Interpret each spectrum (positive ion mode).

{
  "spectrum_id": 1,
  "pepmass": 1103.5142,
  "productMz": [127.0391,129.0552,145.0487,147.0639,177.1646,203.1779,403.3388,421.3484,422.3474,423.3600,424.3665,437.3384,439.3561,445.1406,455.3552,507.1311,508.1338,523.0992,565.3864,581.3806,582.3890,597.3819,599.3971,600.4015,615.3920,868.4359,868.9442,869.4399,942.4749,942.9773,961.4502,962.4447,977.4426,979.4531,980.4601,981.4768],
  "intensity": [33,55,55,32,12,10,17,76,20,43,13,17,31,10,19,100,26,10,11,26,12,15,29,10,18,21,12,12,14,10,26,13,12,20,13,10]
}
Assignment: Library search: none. Formula: undetermined. Low-mass fragments fit 129.0552 C6H9O3+, 127.0391 C6H7O3+. Elutes at 333 s.

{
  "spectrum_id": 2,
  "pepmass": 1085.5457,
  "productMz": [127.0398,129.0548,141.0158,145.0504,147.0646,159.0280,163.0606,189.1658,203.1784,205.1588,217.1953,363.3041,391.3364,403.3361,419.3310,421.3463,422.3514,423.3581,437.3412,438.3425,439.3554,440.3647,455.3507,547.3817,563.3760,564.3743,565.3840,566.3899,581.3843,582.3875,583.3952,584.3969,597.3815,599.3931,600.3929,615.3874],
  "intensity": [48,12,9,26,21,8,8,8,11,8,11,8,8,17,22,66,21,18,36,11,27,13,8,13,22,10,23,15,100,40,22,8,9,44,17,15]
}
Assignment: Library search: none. Formula: undetermined. Low-mass fragments fit 163.0606 C6H11O5+, 129.0548 C6H9O3+, 127.0398 C6H7O3+. Elutes at 337 s.

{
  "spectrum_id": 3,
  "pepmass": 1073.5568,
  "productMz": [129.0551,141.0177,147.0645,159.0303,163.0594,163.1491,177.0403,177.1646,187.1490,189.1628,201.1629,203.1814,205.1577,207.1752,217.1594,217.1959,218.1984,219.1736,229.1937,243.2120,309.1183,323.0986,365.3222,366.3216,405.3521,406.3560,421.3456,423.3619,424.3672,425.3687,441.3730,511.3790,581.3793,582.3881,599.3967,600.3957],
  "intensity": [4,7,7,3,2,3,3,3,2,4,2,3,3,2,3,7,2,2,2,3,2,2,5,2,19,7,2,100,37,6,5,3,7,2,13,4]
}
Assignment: Likely formula C53H84O22 ([M+H]+, ion C53H85O22+). Confidence 0.81. Elutes at 343 s.

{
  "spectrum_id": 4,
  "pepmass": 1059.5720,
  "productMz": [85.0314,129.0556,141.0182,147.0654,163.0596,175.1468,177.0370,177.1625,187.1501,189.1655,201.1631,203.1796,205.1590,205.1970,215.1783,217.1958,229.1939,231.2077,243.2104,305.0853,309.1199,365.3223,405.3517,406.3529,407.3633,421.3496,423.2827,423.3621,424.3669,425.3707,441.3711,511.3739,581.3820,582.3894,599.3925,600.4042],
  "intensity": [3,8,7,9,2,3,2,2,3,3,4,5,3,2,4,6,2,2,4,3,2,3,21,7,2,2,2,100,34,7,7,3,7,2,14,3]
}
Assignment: Fragment formulas: 423.3621 C30H47O+, 405.3517 C30H45+. Likely formula C53H86O21 ([M+H]+, ion C53H87O21+). Confidence 0.88. Elutes at 354 s.

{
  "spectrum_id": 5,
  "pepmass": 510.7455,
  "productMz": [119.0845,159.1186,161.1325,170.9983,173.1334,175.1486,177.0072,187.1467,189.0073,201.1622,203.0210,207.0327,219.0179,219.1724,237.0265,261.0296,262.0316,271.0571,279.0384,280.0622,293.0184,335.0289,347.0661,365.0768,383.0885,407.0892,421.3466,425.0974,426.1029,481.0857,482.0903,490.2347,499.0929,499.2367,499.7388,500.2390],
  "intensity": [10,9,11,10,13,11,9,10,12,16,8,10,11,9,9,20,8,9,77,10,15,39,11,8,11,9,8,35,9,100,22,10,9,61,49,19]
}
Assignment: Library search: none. Formula: undetermined. Low-mass fragments fit 173.1334 C13H17+, 161.1325 C12H17+. Elutes at 360 s.

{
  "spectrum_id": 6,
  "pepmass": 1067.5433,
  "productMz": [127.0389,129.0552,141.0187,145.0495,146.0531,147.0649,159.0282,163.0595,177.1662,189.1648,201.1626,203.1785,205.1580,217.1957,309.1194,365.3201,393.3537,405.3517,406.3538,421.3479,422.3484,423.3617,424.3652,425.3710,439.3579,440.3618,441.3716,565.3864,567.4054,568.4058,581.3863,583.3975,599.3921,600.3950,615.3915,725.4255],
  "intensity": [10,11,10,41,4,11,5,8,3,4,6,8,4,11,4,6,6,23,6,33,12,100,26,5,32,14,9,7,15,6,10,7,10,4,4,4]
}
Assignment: Main product ions: 423.3617 C30H47O+, 421.3479 C30H45O+, 145.0495 C6H9O4+. Best ion formula, uncertain: C54H83O21+. Confidence 0.55. Elutes at 363 s.

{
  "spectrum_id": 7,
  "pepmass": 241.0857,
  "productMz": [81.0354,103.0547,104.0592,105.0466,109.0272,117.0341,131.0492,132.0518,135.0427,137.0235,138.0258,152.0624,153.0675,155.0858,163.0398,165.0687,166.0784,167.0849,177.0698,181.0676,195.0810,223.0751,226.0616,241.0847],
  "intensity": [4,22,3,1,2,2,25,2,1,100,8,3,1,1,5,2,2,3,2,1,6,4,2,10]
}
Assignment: [M+H]+ of C15H12O3; a weak lead is 7-Hydroxyflavanone, O=C1CC(c2ccccc2)Oc2cc(O)ccc21 or something close to it. Confidence 0.69. Elutes at 371 s.
Candidates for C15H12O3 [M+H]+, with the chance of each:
- 7-Hydroxyflavanone, O=C1CC(c2ccccc2)Oc2cc(O)ccc21 (0.14)
- 6-Hydroxyflavanone, O=C1CC(c2ccccc2)Oc2ccc(O)cc21 (0.12)
- 2',4'-Dihydroxychalcone, O=C(C=Cc1ccccc1)c1ccc(O)cc1O (0.08)
- other (0.66)

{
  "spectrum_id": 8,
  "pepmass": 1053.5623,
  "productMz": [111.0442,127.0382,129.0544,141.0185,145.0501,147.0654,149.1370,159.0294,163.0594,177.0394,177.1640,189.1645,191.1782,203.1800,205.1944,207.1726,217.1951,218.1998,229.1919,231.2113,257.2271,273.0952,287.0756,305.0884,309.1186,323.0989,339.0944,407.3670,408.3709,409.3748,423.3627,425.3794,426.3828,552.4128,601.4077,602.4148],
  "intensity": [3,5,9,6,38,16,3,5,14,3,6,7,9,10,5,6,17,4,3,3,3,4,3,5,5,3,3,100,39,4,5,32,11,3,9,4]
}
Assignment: [M+H-2H2O]+ of C54H88O22; a weak lead is CC1OC(OC2C(OC3C(OC4CCC5(C)C(CCC6(C)C5CC=C5C7CC(C)(C)CC(O)C7(C)CCC56C)C4(C)C)OC(C(=O)O)C(O)C3O)OC(CO)C(O)C2OC2OC(CO)C(O)C(O)C2O)C(O)C(O)C1O or something close to it. Confidence 0.51. Elutes at 374 s.
Candidates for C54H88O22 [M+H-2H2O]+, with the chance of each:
- CC1OC(OC2C(OC3C(OC4CCC5(C)C(CCC6(C)C5CC=C5C7CC(C)(C)CC(O)C7(C)CCC56C)C4(C)C)OC(C(=O)O)C(O)C3O)OC(CO)C(O)C2OC2OC(CO)C(O)C(O)C2O)C(O)C(O)C1O (0.08)
- CC1OC(OC2C(OC3C(OC4CCC5(C)C(CCC6(C)C5CC=C5C7CC(C)(C)CC(OC8OC(CO)C(O)C(O)C8O)C7(C)CCC56C)C4(C)C)OC(C(=O)O)C(O)C3O)OC(CO)C(O)C2O)C(O)C(O)C1O (0.05)
- other (0.87)

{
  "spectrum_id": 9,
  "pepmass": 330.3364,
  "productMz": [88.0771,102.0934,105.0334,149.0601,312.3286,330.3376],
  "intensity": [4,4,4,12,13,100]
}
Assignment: Best ion formula, uncertain: C20H44NO2+. Elutes at 428 s.

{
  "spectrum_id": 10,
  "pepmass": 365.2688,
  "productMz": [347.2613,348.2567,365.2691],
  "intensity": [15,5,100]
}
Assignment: Best ion formula, uncertain: C22H37O4+. This scan alone may not settle the call. Elutes at 434 s.

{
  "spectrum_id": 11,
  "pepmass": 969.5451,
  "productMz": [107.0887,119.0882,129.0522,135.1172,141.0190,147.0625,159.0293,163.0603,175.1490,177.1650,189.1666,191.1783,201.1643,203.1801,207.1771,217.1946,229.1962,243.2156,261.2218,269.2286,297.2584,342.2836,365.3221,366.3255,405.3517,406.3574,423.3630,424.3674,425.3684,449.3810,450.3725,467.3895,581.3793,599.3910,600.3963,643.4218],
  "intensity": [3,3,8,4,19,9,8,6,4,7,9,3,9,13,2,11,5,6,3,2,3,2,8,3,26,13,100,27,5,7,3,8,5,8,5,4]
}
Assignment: Assigned ions: 423.3630 C30H47O+, 405.3517 C30H45+, 141.0190 C6H5O4+. Likely formula C50H80O18 ([M+H]+, ion C50H81O18+). Confidence 0.77. Elutes at 438 s.

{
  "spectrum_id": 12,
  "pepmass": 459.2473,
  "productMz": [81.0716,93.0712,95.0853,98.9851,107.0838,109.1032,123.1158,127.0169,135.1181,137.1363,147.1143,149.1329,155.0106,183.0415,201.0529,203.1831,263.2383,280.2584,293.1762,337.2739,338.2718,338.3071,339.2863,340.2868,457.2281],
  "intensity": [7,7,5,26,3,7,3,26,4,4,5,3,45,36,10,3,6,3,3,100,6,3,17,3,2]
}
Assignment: Best ion formula, uncertain: C21H41NaO7P+. This scan alone may not settle the call. Elutes at 452 s.

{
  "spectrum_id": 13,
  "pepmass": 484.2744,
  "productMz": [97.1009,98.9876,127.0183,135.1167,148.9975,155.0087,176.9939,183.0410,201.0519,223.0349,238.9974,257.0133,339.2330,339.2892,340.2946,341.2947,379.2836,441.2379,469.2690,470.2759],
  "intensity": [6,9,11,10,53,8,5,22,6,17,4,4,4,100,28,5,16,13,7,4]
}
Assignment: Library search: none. Formula: undetermined. Low-mass fragments fit 135.1167 C10H15+, 97.1009 C7H13+. Elutes at 483 s.

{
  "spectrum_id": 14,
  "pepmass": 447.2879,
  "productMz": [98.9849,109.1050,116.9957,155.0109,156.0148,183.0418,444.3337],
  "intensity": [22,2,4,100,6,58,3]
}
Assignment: Best ion formula, uncertain: C23H44O6P+. Another ion of the same compound would help confirm this. Confidence 0.71. Elutes at 484 s.

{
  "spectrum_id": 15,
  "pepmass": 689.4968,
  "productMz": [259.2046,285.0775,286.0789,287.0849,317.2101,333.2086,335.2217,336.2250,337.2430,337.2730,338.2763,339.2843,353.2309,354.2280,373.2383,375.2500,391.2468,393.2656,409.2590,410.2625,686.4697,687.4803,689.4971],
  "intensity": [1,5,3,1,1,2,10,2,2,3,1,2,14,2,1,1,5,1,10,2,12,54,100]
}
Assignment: Best ion formula, uncertain: C39H70NaO8+. This scan alone may not settle the call. Elutes at 549 s.

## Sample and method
Source given for the study: food metagenome
Instrument: maXis
Sample: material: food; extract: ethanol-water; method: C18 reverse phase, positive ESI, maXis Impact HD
Study: GFOP - Food - Plate1-26;28
